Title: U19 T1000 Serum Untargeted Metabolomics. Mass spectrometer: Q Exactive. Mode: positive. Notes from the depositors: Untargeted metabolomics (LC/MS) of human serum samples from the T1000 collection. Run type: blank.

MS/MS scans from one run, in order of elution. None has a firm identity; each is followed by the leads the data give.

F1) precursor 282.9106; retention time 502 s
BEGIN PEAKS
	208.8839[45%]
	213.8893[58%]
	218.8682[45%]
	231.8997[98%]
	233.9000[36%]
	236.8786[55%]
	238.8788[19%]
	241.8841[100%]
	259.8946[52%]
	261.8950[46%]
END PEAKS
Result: Likely inorganic or metal-containing ion.

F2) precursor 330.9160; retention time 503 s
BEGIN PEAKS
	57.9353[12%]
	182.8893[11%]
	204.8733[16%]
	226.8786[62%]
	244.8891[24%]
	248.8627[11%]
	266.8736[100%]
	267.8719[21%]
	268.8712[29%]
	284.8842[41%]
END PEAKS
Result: Likely inorganic or metal-containing ion.

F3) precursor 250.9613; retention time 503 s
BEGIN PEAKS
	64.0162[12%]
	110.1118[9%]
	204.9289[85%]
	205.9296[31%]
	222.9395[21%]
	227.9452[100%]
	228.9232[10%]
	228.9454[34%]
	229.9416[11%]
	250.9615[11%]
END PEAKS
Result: Likely inorganic or metal-containing ion.

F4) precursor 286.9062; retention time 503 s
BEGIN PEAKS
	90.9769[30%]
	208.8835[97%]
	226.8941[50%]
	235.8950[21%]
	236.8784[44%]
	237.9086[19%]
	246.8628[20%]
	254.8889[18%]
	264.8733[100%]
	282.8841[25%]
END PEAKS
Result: Likely inorganic or metal-containing ion.

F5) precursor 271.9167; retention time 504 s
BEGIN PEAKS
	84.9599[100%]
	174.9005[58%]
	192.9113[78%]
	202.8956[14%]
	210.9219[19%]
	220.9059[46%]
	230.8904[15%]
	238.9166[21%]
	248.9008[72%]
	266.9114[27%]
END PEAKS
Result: Likely inorganic or metal-containing ion.

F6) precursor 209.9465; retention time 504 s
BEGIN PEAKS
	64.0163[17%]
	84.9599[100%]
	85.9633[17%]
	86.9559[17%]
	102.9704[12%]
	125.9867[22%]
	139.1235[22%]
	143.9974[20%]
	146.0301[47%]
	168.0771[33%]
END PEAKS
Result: No confident formula. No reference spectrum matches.

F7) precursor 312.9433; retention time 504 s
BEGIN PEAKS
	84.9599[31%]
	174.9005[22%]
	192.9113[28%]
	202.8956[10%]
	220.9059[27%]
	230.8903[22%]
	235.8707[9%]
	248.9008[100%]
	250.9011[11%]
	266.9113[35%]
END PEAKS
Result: Likely inorganic or metal-containing ion.

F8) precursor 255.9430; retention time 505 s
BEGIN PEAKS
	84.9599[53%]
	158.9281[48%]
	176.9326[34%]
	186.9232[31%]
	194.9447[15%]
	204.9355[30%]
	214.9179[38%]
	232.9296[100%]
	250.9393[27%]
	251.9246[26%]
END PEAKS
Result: Likely inorganic or metal-containing ion.
